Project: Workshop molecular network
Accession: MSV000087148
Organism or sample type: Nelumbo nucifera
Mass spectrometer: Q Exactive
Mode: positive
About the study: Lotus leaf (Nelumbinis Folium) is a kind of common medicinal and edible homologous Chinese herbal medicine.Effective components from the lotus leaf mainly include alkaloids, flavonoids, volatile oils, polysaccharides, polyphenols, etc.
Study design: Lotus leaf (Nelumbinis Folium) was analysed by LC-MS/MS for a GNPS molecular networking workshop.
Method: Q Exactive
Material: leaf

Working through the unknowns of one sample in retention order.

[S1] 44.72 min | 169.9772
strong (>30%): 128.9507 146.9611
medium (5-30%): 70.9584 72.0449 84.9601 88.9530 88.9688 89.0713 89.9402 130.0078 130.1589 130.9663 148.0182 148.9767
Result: Likely inorganic or metal-containing ion. Confidence 0.80.

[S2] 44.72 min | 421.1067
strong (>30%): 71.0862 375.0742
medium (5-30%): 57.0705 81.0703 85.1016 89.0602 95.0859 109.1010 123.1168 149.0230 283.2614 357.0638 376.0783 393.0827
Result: Fragments with one fitting formula: 149.0230 C8H5O3+, 123.1168 C9H15+, 109.1010 C8H13+, 95.0859 C7H11+, 89.0602 C4H9O2+, 85.1016 C6H13+, 81.0703 C6H9+. Often a marker: 149.0230 (phthalate); isomers are possible. No confident formula. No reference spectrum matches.

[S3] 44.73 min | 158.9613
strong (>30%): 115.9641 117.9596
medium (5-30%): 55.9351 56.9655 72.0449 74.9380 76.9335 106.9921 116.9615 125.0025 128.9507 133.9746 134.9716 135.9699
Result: Likely inorganic or metal-containing ion. Confidence 0.80.

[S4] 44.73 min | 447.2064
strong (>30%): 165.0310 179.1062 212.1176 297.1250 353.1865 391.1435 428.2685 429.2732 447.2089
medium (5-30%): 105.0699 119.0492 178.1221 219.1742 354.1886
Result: Neutral losses: C4H8 to 391.1435. Fragments with one fitting formula: 105.0699 C8H9+. No confident formula. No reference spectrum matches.

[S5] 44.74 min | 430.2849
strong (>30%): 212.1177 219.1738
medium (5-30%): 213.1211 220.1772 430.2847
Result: Best ion formula, uncertain: C28H36N3O+. Confidence 0.63.
Annotated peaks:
- m/z 212.1177 C13H14N3+
- m/z 219.1738 C15H23O+
- m/z 430.2847 C28H36N3O+ precursor
Ranked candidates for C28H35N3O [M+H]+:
- CC(C)(C)c1cc(CNC(=Nc2ccccc2)Nc2ccccc2)cc(C(C)(C)C)c1O (in silico) 0.13
- other 0.87

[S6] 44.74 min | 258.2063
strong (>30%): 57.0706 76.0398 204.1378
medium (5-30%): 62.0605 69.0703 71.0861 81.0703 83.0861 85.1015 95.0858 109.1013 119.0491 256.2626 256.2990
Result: Likely N-Lauroylglycine, CCCCCCCCCCCC(=O)NCC(=O)O or a close isomer (C14H27NO3, [M+H]+). Class: Carboxylic acids and derivatives. Confidence 0.87.
Annotated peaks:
- m/z 57.0706 C4H9+
- m/z 62.0605 C2H8NO+ (C12H20O2 lost)
- m/z 69.0703 C5H9+ (C9H19NO3 lost)
- m/z 71.0861 C5H11+ (C9H17NO3 lost)
- m/z 76.0398 C2H6NO2+ (C12H22O lost)
- m/z 81.0703 C6H9+ (C8H19NO3 lost)
- m/z 83.0861 C6H11+ (C8H17NO3 lost)
- m/z 85.1015 C6H13+ (C8H15NO3 lost)
- m/z 95.0858 C7H11+ (C7H17NO3 lost)
- m/z 109.1013 C8H13+ (C6H15NO3 lost)
- m/z 119.0491 C8H7O+ (C6H21NO2 lost)
Ranked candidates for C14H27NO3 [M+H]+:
- N-Lauroylglycine, CCCCCCCCCCCC(=O)NCC(=O)O 0.87
- other 0.13

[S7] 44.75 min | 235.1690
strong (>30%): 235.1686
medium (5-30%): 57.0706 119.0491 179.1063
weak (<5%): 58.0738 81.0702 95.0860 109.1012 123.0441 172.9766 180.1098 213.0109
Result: Likely 3,5-Ditert-butyl-4-hydroxybenzaldehyde, CC(C)(C)c1cc(C=O)cc(C(C)(C)C)c1O (C15H22O2, [M+H]+). Confidence 0.74.
Annotated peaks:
- m/z 57.0706 C4H9+ (*C(C)(C)C)
- m/z 81.0702 C6H9+ (C9H14O2 lost)
- m/z 95.0860 C7H11+ (C8H12O2 lost)
- m/z 109.1012 C8H13+ (C7H10O2 lost)
- m/z 119.0491 C8H7O+ (C7H16O lost)
- m/z 123.0441 C7H7O2+ (C8H16 lost)
- m/z 179.1063 C11H15O2+ (*c1cc(C=O)cc(C(C)(C)C)c1O)
- m/z 235.1686 C15H23O2+ precursor
Ranked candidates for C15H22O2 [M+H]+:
- 3,5-Ditert-butyl-4-hydroxybenzaldehyde, CC(C)(C)c1cc(C=O)cc(C(C)(C)C)c1O 0.74
- 3,5-Di-tert-butylsalicylaldehyde, CC(C)(C)c1cc(C=O)c(O)c(C(C)(C)C)c1 0.17
- other 0.09

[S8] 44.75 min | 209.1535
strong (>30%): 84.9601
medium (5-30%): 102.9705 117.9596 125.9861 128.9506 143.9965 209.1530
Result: Best ion formula, uncertain: C13H21O2+. The call may need more than this one scan. Much of the strong signal is not assigned to this ion.

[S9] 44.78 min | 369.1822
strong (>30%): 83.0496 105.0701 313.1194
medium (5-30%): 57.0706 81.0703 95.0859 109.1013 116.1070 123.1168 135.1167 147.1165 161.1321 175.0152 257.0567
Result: Neutral losses: C4H8 to 313.1194. Fragments with one fitting formula: 147.1165 C11H15+, 135.1167 C10H15+, 123.1168 C9H15+, 116.1070 C6H14NO+, 109.1013 C8H13+, 105.0701 C8H9+, 95.0859 C7H11+, 83.0496 C5H7O+, 81.0703 C6H9+. No confident formula. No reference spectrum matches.

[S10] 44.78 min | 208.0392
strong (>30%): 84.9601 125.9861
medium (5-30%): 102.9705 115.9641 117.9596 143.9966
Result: Probably not a sample metabolite as such: calcium adduct ion, CaC7H10N3O2+. Confidence 0.80.

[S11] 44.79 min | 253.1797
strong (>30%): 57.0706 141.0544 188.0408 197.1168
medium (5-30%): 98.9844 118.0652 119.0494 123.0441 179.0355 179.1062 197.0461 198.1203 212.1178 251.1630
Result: C15H25O3+; most likely C15H24O3 as [M+H]+. No structure assigned. Confidence 0.80.
Annotated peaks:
- m/z 57.0706 C4H9+ (C11H16O3 lost)
- m/z 119.0494 C8H7O+ (C7H18O2 lost)
- m/z 123.0441 C7H7O2+ (C8H18O lost)
- m/z 141.0544 C7H9O3+ (C8H16 lost)
- m/z 179.1062 C11H15O2+ (C4H10O lost)
- m/z 197.1168 C11H17O3+ (C4H8 lost)

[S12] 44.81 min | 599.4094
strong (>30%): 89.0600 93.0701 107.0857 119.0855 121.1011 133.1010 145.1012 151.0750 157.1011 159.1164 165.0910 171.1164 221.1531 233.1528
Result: Best ion formula, uncertain: C40H55O4+. Confidence 0.79.
Annotated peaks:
- m/z 93.0701 C7H9+
- m/z 107.0857 C8H11+
- m/z 119.0855 C9H11+
- m/z 121.1011 C9H13+
- m/z 133.1010 C10H13+
- m/z 145.1012 C11H13+
- m/z 151.0750 C9H11O2+
- m/z 157.1011 C12H13+
- m/z 159.1164 C12H15+
- m/z 165.0910 C10H13O2+
- m/z 171.1164 C13H15+
- m/z 221.1531 C14H21O2+

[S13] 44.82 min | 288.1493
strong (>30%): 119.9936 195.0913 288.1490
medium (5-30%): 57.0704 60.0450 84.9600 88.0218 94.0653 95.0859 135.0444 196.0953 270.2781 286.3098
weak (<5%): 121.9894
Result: Tentatively Triphenylguanidine, c1ccc(N=C(Nc2ccccc2)Nc2ccccc2)cc1 or a related isomer (C19H17N3, [M+H]+).

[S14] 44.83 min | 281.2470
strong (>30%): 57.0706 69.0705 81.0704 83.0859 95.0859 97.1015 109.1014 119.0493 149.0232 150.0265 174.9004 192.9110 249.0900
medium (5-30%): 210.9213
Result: Composition C18H33O2+; not identified further. Confidence 0.97.
Annotated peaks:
- m/z 57.0706 C4H9+
- m/z 69.0705 C5H9+
- m/z 81.0704 C6H9+
- m/z 83.0859 C6H11+ (C12H22O2 lost)
- m/z 95.0859 C7H11+ (C11H22O2 lost)
- m/z 97.1015 C7H13+ (C11H20O2 lost)
- m/z 109.1014 C8H13+ (C10H20O2 lost)

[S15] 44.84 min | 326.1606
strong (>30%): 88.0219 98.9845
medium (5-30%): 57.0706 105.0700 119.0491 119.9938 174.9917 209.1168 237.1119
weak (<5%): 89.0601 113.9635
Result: C17H28NOS2+; most likely C17H27NOS2 as [M+H]+. No structure assigned. Much of the strong signal is not assigned to this ion.

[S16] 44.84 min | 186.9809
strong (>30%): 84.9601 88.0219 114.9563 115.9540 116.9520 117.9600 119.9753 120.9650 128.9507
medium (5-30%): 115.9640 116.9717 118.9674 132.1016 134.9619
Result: Likely inorganic or metal-containing ion. Confidence 0.80.

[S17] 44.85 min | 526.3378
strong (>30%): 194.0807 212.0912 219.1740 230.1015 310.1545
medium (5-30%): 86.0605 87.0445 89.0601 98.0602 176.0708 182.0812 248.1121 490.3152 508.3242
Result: Best ion formula, uncertain: C28H48NO8+. Confidence 0.81.
Annotated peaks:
- m/z 86.0605 C4H8NO+
- m/z 87.0445 C4H7O2+
- m/z 98.0602 C5H8NO+
- m/z 176.0708 C10H10NO2+
- m/z 182.0812 C9H12NO3+
- m/z 194.0807 C10H12NO3+
- m/z 212.0912 C10H14NO4+
- m/z 219.1740 C15H23O+
- m/z 248.1121 C10H18NO6+

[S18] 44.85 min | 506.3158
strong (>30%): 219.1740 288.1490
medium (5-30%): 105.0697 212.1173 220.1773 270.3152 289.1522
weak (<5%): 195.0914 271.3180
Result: Fragments with one fitting formula: 105.0697 C8H9+. No confident formula. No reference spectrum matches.

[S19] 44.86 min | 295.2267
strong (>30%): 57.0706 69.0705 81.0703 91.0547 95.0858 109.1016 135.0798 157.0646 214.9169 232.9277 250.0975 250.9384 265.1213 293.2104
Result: C18H31O3+; most likely C18H30O3 as [M+H]+. No structure assigned. Confidence 0.74.
Annotated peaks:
- m/z 57.0706 C4H9+
- m/z 69.0705 C5H9+
- m/z 81.0703 C6H9+
- m/z 91.0547 C7H7+
- m/z 95.0858 C7H11+
- m/z 109.1016 C8H13+ (C10H18O3 lost)
- m/z 135.0798 C9H11O+ (C9H20O2 lost)

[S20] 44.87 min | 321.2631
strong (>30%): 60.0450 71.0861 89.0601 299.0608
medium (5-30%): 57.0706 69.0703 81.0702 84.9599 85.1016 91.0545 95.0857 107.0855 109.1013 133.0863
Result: C17H37O5+; most likely C17H36O5 as [M+H]+. No structure assigned. Class: Organooxygen compounds. Confidence 0.90.
Annotated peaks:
- m/z 57.0706 C4H9+
- m/z 69.0703 C5H9+
- m/z 71.0861 C5H11+
- m/z 81.0702 C6H9+
- m/z 85.1016 C6H13+
- m/z 91.0545 C7H7+
- m/z 95.0857 C7H11+
- m/z 107.0855 C8H11+
- m/z 109.1013 C8H13+
Ranked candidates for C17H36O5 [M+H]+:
- 2-[2-[2-(2-nonoxyethoxy)ethoxy]ethoxy]ethanol, CCCCCCCCCOCCOCCOCCOCCO 0.29
- other 0.71

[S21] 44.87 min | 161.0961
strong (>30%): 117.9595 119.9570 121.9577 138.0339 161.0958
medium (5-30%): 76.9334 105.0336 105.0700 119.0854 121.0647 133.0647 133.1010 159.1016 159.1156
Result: Best ion formula, uncertain: C11H13O+. The call may need more than this one scan. Much of the strong signal is not assigned to this ion.

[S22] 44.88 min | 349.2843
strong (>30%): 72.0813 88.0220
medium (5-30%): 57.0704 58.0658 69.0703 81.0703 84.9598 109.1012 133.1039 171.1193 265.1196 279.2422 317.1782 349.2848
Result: Fragments with one fitting formula: 109.1012 C8H13+, 81.0703 C6H9+, 72.0813 C4H10N+, 69.0703 C5H9+, 57.0704 C4H9+. No confident formula. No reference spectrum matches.

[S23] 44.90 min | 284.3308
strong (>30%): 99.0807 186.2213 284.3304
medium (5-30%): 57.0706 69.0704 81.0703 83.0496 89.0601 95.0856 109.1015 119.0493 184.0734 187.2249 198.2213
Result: Best ion formula, uncertain: C19H42N+.

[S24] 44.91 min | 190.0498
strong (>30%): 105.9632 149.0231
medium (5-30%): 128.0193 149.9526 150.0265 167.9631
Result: Best ion formula, uncertain: C10H8NO3+. Confidence 0.53.
Annotated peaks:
- m/z 149.0231 C8H5O3+ (C2H3N lost)

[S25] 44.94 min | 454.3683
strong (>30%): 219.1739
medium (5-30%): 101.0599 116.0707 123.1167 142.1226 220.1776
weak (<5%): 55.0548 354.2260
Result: Candidate ion formulas, none certain: C30H48NO2+ (score 0.81, explains 71%). Assuming C30H48NO2+: assigned ions: 219.1739 C15H23O+, 142.1226 C8H16NO+, 123.1167 C9H15+, 116.0707 C5H10NO2+, 101.0599 C5H9O2+, 55.0548 C4H7+. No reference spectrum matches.

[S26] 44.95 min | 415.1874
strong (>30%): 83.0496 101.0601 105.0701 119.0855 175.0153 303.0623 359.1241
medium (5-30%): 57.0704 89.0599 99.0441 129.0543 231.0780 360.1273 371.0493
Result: Fragments with one fitting formula: 129.0543 C6H9O3+, 119.0855 C9H11+, 105.0701 C8H9+, 101.0601 C5H9O2+, 99.0441 C5H7O2+, 89.0599 C4H9O2+, 83.0496 C5H7O+, 57.0704 C4H9+. Often a marker: 89.0599 (polyethylene glycol unit); isomers are possible. Candidate ion formulas, none certain: C17H32N2NaO6S+ (score 0.13, explains 85%). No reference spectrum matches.

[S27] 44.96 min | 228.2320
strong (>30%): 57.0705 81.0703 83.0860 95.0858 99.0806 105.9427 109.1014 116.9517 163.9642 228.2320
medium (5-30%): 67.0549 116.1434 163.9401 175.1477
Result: Best ion formula, uncertain: C14H30NO+.

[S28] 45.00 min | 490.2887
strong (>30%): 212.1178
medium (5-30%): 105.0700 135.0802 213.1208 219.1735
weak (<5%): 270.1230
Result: Fragments with one fitting formula: 135.0802 C9H11O+, 105.0700 C8H9+. No confident formula. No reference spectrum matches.

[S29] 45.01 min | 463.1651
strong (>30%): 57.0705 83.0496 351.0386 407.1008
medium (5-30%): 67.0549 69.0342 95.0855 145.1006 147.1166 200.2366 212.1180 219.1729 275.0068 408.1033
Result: C20H33O8P2+; most likely C20H32O8P2 as [M+H]+. No structure assigned.
